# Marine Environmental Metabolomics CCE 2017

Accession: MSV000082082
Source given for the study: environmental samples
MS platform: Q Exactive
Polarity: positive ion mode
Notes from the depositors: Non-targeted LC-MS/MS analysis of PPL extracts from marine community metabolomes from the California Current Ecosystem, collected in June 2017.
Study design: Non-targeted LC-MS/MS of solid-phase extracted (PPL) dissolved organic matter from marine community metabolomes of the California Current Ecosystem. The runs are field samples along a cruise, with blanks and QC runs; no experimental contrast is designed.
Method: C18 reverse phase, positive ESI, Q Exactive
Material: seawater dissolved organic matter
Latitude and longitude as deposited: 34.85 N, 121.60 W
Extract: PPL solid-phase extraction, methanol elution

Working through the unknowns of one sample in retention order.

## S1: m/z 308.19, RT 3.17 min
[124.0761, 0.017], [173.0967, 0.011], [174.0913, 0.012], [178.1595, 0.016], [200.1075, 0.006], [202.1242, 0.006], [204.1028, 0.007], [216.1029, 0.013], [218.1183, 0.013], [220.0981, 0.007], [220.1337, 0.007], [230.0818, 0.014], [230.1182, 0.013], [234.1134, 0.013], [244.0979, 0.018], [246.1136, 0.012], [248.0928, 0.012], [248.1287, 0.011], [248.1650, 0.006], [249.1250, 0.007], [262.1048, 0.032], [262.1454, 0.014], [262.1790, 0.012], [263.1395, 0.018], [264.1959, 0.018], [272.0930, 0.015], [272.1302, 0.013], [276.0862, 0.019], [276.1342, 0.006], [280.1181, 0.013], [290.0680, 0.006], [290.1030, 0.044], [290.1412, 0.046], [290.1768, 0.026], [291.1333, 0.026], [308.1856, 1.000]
No confident formula. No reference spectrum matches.

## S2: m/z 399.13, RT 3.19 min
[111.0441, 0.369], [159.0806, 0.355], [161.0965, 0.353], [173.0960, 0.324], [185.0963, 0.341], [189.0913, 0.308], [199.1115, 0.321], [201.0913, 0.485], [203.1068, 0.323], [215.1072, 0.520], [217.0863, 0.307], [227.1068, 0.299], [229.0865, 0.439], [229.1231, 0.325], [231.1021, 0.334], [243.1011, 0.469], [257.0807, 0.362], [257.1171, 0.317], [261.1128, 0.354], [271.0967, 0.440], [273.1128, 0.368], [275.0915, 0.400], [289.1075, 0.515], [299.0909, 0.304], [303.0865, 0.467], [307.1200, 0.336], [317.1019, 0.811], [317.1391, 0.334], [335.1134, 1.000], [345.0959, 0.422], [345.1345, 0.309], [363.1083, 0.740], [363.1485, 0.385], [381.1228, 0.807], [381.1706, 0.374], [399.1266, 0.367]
Likely calcium adduct ion: CaC15H28O8Na+. (p = 0.84)

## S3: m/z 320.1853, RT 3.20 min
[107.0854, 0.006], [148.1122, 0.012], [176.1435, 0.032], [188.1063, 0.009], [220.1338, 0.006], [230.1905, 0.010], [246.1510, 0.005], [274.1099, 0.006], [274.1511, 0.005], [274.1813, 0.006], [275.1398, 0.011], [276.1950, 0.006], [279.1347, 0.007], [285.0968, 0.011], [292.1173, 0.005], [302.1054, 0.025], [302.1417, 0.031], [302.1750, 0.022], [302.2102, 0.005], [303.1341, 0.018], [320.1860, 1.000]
Small ions: 148.1122 C10H14N+, 107.0854 C8H11+. No confident formula. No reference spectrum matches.
